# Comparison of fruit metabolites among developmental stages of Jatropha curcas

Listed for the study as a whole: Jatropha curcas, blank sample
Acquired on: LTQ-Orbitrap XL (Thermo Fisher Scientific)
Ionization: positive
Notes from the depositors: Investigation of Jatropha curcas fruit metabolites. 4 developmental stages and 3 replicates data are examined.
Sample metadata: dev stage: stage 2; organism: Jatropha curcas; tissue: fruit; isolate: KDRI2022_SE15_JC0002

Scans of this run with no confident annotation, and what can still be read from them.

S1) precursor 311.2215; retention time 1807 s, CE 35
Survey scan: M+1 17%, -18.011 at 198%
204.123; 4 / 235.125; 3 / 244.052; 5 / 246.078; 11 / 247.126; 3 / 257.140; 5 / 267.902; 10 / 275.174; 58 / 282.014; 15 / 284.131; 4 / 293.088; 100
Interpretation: The ion is C18H31O4+. Another ion of the same compound would help confirm this. Much of the strong signal is not assigned to this ion.

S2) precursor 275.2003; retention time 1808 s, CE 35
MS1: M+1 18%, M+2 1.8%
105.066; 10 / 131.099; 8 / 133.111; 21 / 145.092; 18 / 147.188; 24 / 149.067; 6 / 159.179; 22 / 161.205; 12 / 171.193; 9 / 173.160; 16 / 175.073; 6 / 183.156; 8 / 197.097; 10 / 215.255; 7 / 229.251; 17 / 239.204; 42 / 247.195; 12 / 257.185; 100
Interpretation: The ion is C18H27O2+. Another ion of the same compound would help confirm this. Much of the strong signal is not assigned to this ion.

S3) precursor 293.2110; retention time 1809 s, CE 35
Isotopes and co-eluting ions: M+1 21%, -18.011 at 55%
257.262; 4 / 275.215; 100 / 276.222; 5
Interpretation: The ion is C18H29O3+. This scan alone may not settle the call. Much of the strong signal is not assigned to this ion.

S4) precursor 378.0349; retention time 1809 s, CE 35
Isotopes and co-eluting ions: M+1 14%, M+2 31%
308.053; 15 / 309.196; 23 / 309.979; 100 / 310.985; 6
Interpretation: Likely inorganic or metal-containing ion. Confidence 0.80.

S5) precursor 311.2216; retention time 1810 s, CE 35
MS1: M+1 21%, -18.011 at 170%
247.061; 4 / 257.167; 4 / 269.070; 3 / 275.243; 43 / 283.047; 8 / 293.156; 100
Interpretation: The ion is C18H31O4+. Another ion of the same compound would help confirm this. Much of the strong signal is not assigned to this ion.

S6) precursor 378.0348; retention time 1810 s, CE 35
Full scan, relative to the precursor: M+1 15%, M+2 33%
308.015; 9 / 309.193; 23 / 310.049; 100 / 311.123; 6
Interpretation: Likely inorganic or metal-containing ion. This scan alone may not settle the call. Confidence 0.78.

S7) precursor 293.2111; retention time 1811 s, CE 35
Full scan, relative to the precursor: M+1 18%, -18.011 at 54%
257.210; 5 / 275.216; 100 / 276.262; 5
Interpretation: The ion is C18H29O3+. This scan alone may not settle the call. Much of the strong signal is not assigned to this ion.

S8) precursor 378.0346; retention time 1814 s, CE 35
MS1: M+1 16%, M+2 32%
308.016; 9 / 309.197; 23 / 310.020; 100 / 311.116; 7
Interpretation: Likely inorganic or metal-containing ion. This scan alone may not settle the call. Confidence 0.78.

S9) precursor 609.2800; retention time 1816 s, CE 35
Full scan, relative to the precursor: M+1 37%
195.102; 15 = C11H15O3+ / 196.148; 7 / 236.166; 7 = C14H22NO2+ / 237.188; 3 / 365.175; 8 = C23H25O4+ / 366.235; 10 / 368.265; 6 / 369.290; 8 / 397.241; 54 / 398.229; 100 / 436.333; 9 / 437.168; 10 / 448.225; 70 = C31H30NO2+ loss of C2H11NO7 / 449.243; 91 = C27H33N2O4+ loss of C6H8O5 / 577.261; 4 / 578.268; 34 / 592.111; 6 / 593.266; 4
Interpretation: [M+H]+ of C33H40N2O9; best candidate, uncertain: Reserpine, COC(=O)C1C2CC3c4[nH]c5cc(OC)ccc5c4CCN3CC2CC(OC(=O)c2cc(OC)c(OC)c(OC)c2)C1OC. This scan alone may not settle the call. Confidence 0.52.
Candidates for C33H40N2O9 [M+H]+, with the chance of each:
  Reserpine, COC(=O)C1C2CC3c4[nH]c5cc(OC)ccc5c4CCN3CC2CC(OC(=O)c2cc(OC)c(OC)c(OC)c2)C1OC, p=0.52
  Methoserpidine, COC(=O)C1C2CC3c4[nH]c5ccc(OC)cc5c4CCN3CC2CC(OC(=O)c2cc(OC)c(OC)c(OC)c2)C1OC, p=0.03
  none of these, p=0.45

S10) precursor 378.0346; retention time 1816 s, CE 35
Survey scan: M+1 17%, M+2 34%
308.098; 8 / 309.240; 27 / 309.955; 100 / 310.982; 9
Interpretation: Likely inorganic or metal-containing ion. This scan alone may not settle the call. Confidence 0.78.

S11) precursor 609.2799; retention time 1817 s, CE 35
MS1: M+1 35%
195.063; 20 / 196.118; 5 = C7H18NO5+ / 236.148; 8 = C10H22NO5+ / 237.198; 4 / 365.254; 10 / 366.242; 16 = C24H32NO2+ / 368.178; 13 / 369.223; 10 / 397.224; 77 / 398.271; 100 = C25H36NO3+ / 435.233; 4 / 436.172; 12 / 437.261; 13 / 448.265; 85 / 449.250; 98 / 577.281; 11 / 578.290; 39 / 592.308; 5
Interpretation: [M+H]+ of C33H40N2O9; best candidate, uncertain: Reserpine, COC(=O)C1C2CC3c4[nH]c5cc(OC)ccc5c4CCN3CC2CC(OC(=O)c2cc(OC)c(OC)c(OC)c2)C1OC. This scan alone may not settle the call. Confidence 0.58.
Candidates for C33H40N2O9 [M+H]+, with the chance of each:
  Reserpine, COC(=O)C1C2CC3c4[nH]c5cc(OC)ccc5c4CCN3CC2CC(OC(=O)c2cc(OC)c(OC)c(OC)c2)C1OC, p=0.58
  none of these, p=0.42

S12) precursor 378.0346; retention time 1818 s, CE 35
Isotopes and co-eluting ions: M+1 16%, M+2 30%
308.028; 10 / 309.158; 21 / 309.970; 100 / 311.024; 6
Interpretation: Likely inorganic or metal-containing ion. This scan alone may not settle the call. Confidence 0.78.

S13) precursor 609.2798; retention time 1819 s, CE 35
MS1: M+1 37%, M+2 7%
174.210; 4 / 195.083; 21 / 196.200; 6 / 224.233; 4 / 236.125; 9 / 365.197; 7 = C20H29O6+ / 366.245; 12 / 368.192; 9 = C15H30NO9+ / 369.325; 9 / 397.227; 67 = C27H29N2O+ / 398.188; 100 = C30H24N+ / 436.233; 11 = C23H34NO7+ loss of C10H7NO2 / 437.216; 12 = C23H33O8+ loss of C10H8N2O / 448.172; 73 / 449.230; 100 / 577.259; 7 = C32H37N2O8+ loss of CH4O / 578.319; 36 / 592.160; 5
Interpretation: [M+H]+ of C33H40N2O9; best candidate, uncertain: Reserpine, COC(=O)C1C2CC3c4[nH]c5cc(OC)ccc5c4CCN3CC2CC(OC(=O)c2cc(OC)c(OC)c(OC)c2)C1OC. This scan alone may not settle the call. Confidence 0.58.
Candidates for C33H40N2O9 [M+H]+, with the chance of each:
  Reserpine, COC(=O)C1C2CC3c4[nH]c5cc(OC)ccc5c4CCN3CC2CC(OC(=O)c2cc(OC)c(OC)c(OC)c2)C1OC, p=0.58
  none of these, p=0.42

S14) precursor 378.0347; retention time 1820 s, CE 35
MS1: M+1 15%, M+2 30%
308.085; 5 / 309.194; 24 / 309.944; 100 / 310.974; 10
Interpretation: Likely inorganic or metal-containing ion. This scan alone may not settle the call. Confidence 0.78.

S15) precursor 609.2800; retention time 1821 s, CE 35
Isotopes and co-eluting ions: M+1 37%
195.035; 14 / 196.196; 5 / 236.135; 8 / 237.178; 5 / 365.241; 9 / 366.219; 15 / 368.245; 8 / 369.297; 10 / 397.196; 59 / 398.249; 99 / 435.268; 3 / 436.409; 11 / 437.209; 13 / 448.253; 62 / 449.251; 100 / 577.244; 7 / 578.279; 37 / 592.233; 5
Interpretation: Best ion formula, uncertain: C33H41N2O9+. This scan alone may not settle the call.

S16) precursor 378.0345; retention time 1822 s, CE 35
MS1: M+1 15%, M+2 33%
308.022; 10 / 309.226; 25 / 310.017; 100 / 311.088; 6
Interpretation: Likely inorganic or metal-containing ion. This scan alone may not settle the call. Confidence 0.78.

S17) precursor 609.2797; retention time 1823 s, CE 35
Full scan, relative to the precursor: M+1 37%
195.114; 16 = C10H15N2O2+ / 196.048; 5 / 236.140; 8 / 237.202; 4 / 365.244; 9 / 366.231; 13 / 368.246; 9 / 369.200; 10 = C18H29N2O6+ / 397.276; 62 = C26H37O3+ / 398.265; 100 / 435.393; 4 / 436.213; 8 = C26H30NO5+ loss of C7H11NO4 / 437.254; 11 / 448.258; 61 / 449.229; 90 / 577.507; 9 / 578.368; 27 / 593.289; 4
Interpretation: Best ion formula, uncertain: C33H41N2O9+. This scan alone may not settle the call. Confidence 0.88.

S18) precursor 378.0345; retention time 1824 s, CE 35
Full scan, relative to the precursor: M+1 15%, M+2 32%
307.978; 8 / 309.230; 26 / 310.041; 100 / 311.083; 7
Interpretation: Likely inorganic or metal-containing ion. This scan alone may not settle the call. Confidence 0.78.

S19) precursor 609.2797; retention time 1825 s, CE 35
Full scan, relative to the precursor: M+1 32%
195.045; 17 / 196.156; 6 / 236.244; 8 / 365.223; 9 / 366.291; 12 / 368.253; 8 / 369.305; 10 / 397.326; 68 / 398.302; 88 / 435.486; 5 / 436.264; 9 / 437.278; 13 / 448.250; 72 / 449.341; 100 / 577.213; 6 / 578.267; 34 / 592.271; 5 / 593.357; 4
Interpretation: Best ion formula, uncertain: C33H41N2O9+. This scan alone may not settle the call. Much of the strong signal is not assigned to this ion.

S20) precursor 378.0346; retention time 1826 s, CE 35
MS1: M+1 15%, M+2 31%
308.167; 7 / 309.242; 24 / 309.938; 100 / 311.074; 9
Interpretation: Likely inorganic or metal-containing ion. This scan alone may not settle the call. Confidence 0.78.

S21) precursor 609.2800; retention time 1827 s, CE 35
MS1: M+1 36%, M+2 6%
174.103; 5 / 195.103; 23 = C11H15O3+ / 196.152; 7 / 236.112; 10 = C9H18NO6+ / 237.188; 5 / 365.213; 11 = C24H29O3+ / 366.257; 13 / 368.293; 10 / 369.178; 10 / 397.323; 84 / 398.285; 99 = C29H36N+ / 436.261; 14 / 437.234; 13 = C27H33O5+ loss of C6H8N2O4 / 448.237; 87 / 449.201; 100 / 577.376; 10 / 578.273; 34 / 592.342; 5
Interpretation: [M+H]+ of C33H40N2O9; probably Reserpine, COC(=O)C1C2CC3c4[nH]c5cc(OC)ccc5c4CCN3CC2CC(OC(=O)c2cc(OC)c(OC)c(OC)c2)C1OC or a near isomer. This scan alone may not settle the call. Confidence 0.83.
Candidates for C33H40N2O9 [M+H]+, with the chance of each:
  Reserpine, COC(=O)C1C2CC3c4[nH]c5cc(OC)ccc5c4CCN3CC2CC(OC(=O)c2cc(OC)c(OC)c(OC)c2)C1OC, p=0.26
  Methoserpidine, COC(=O)C1C2CC3c4[nH]c5ccc(OC)cc5c4CCN3CC2CC(OC(=O)c2cc(OC)c(OC)c(OC)c2)C1OC, p=0.10
  none of these, p=0.64

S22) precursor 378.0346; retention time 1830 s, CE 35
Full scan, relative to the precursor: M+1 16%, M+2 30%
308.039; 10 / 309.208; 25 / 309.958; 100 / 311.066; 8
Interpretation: Likely inorganic or metal-containing ion. This scan alone may not settle the call. Confidence 0.78.

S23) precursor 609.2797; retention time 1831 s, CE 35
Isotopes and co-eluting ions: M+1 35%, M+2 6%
174.129; 4 / 195.073; 18 / 196.145; 7 / 236.202; 10 = C15H26NO+ / 365.309; 10 / 366.224; 14 / 368.359; 12 / 369.325; 8 / 397.225; 70 / 398.256; 100 / 436.260; 10 / 437.289; 10 / 448.232; 76 = C24H34NO7+ loss of C9H7NO2 / 449.251; 91 / 577.217; 8 / 578.380; 34 / 592.208; 4 / 593.343; 4
Interpretation: [M+H]+ of C33H40N2O9; best candidate, uncertain: Reserpine, COC(=O)C1C2CC3c4[nH]c5cc(OC)ccc5c4CCN3CC2CC(OC(=O)c2cc(OC)c(OC)c(OC)c2)C1OC. This scan alone may not settle the call. Confidence 0.52.
Candidates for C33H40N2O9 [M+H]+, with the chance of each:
  Reserpine, COC(=O)C1C2CC3c4[nH]c5cc(OC)ccc5c4CCN3CC2CC(OC(=O)c2cc(OC)c(OC)c(OC)c2)C1OC, p=0.52
  Methoserpidine, COC(=O)C1C2CC3c4[nH]c5ccc(OC)cc5c4CCN3CC2CC(OC(=O)c2cc(OC)c(OC)c(OC)c2)C1OC, p=0.23
  none of these, p=0.25

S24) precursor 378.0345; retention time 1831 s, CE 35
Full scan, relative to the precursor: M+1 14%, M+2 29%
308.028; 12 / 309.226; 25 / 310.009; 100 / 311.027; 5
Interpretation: Likely inorganic or metal-containing ion. This scan alone may not settle the call. Confidence 0.78.

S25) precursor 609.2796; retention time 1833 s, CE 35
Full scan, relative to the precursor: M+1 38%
195.038; 16 / 196.064; 7 / 224.107; 3 / 236.171; 6 / 365.202; 8 = C26H25N2+ / 366.263; 12 / 368.202; 7 = C26H26NO+ / 369.200; 9 = C18H29N2O6+ / 397.198; 57 / 398.225; 100 / 436.334; 7 / 437.192; 11 / 448.196; 62 = C23H30NO8+ loss of C10H11NO / 449.184; 91 / 577.283; 6 / 578.295; 32 / 592.273; 4 / 593.280; 5
Interpretation: Best ion formula, uncertain: C33H41N2O9+. This scan alone may not settle the call. Confidence 0.87.
